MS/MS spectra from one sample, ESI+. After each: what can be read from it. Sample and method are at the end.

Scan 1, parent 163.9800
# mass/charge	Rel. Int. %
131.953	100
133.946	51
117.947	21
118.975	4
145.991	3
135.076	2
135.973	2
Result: Reads as inorganic or metal-containing ion. Confidence 0.80. tR 43 s.

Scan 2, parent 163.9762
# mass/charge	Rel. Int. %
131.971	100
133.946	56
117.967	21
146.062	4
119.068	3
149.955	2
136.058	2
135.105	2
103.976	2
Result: Reads as inorganic or metal-containing ion. Confidence 0.80. tR 44 s.

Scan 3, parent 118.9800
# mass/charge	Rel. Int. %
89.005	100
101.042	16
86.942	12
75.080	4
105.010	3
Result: Reads as inorganic or metal-containing ion. This scan alone may not settle the call. Confidence 0.78. tR 58 s.

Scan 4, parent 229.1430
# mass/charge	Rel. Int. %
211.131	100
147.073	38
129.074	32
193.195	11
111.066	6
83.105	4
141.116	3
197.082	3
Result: Tentative composition C12H21O4+. This scan alone may not settle the call. Confidence 0.85. tR 59 s.
Peak formulas, by exact mass: m/z 211.131 C12H19O3+ loss of H2O

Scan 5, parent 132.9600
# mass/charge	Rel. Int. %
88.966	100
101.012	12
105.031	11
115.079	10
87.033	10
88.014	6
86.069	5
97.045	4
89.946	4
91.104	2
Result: Reads as inorganic or metal-containing ion. This scan alone may not settle the call. Confidence 0.78. tR 60 s.

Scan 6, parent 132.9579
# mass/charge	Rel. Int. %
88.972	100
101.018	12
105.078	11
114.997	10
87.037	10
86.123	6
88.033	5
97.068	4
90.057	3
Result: Reads as inorganic or metal-containing ion. This scan alone may not settle the call. Confidence 0.67. tR 62 s.

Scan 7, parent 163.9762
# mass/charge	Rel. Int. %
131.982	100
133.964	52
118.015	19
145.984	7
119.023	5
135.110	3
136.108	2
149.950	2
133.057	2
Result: Reads as inorganic or metal-containing ion. This scan alone may not settle the call. Confidence 0.69. tR 72 s.

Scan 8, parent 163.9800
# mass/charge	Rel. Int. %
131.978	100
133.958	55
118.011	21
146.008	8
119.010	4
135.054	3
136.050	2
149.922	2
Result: Reads as inorganic or metal-containing ion. This scan alone may not settle the call. Confidence 0.78. tR 74 s.

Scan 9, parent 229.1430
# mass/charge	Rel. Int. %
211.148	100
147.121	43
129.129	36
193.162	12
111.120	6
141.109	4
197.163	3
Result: Tentative composition C12H21O4+. This scan alone may not settle the call. Some main peaks are unassigned, so the spectrum may be mixed. tR 86 s.

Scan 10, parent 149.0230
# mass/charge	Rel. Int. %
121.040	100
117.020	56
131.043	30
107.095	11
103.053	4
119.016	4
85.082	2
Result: Tentative composition C8H5O3+. This scan alone may not settle the call. Some main peaks are unassigned, so the spectrum may be mixed. tR 90 s.

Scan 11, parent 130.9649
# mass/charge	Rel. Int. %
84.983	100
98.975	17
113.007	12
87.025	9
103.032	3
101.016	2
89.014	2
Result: Reads as inorganic or metal-containing ion. This scan alone may not settle the call. Confidence 0.72. tR 91 s.

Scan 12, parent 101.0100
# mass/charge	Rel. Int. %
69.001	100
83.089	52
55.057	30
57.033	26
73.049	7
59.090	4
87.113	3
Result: Reads as inorganic or metal-containing ion. This scan alone may not settle the call. Confidence 0.78. tR 92 s.

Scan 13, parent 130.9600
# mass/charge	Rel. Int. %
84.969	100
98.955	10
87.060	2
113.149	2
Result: Reads as inorganic or metal-containing ion. Confidence 0.65. tR 98 s.

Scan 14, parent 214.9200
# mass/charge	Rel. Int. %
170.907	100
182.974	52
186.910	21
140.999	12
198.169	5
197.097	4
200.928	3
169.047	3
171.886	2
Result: Reads as inorganic or metal-containing ion. Confidence 0.65. tR 99 s.

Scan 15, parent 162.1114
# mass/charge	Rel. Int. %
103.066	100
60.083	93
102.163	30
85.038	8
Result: Tentative composition C7H16NO3+. Some main peaks are unassigned, so the spectrum may be mixed. tR 114 s.

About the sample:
Species: Homo sapiens
Instrument: LTQ Orbitrap Velos (Thermo Scientific)
This injection: material: maternal plasma
Study: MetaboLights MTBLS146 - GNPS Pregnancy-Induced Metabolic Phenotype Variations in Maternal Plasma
